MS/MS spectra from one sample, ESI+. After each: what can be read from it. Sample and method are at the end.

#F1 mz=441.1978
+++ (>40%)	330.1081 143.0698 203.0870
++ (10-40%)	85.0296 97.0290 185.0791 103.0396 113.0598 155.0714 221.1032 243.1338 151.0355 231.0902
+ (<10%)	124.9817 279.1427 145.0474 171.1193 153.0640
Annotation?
Low-mass fragments fit 113.0598 C6H9O2+, 97.0290 C5H5O2+. No confident formula. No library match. tR 1.0 min.

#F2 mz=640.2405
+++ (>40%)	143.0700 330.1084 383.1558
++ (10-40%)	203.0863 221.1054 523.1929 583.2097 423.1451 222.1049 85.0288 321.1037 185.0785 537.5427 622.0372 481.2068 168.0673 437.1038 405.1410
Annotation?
Low-mass fragments fit 143.0700 C7H11O3+, 85.0288 C4H5O2+. No confident formula. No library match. tR 0.8 min.

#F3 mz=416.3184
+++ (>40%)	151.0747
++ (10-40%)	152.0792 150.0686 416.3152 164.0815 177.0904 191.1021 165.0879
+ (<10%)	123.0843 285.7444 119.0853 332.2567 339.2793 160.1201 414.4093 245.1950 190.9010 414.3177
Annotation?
Low-mass fragments fit 119.0853 C9H11+. No confident formula. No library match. tR 9.4 min.

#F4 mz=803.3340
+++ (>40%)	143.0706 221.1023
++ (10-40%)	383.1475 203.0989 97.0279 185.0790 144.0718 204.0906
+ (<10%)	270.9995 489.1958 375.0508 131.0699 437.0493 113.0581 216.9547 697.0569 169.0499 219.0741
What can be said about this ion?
Low-mass fragments fit 143.0706 C7H11O3+, 131.0699 C6H11O3+. No confident formula. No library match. tR 2.1 min.

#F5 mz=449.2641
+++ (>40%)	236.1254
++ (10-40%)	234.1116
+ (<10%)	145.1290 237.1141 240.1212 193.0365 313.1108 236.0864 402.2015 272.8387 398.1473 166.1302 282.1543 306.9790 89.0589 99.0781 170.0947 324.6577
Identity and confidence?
Ion formula probably C24H37N2O6+. tR 2.6 min.

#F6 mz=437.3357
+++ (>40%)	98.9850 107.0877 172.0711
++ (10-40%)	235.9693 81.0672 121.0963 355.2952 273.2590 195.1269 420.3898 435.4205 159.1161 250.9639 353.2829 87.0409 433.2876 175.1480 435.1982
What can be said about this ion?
Low-mass fragments fit 172.0711 C6H10N3O3+, 159.1161 C12H15+, 121.0963 C4H13N2O2+. No confident formula. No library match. tR 7.8 min.

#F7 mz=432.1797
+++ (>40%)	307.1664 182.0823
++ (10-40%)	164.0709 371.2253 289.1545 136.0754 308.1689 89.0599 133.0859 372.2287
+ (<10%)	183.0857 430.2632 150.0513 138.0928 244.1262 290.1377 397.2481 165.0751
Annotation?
Low-mass fragments fit 136.0754 C8H10NO+, 133.0859 C6H13O3+, 89.0599 C4H9O2+. Commonly read as 136.0754 (tyrosine immonium), though other structures fit. No confident formula. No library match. tR 2.5 min.

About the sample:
Sample origin: Homo sapiens
MS platform: maXis
Study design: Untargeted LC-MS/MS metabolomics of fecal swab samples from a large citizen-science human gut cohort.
Clinical group: unhealthy (not otherwise specified)
Extract: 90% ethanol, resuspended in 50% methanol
Material: feces
Dataset: AmericanGut3K dataset
Accession: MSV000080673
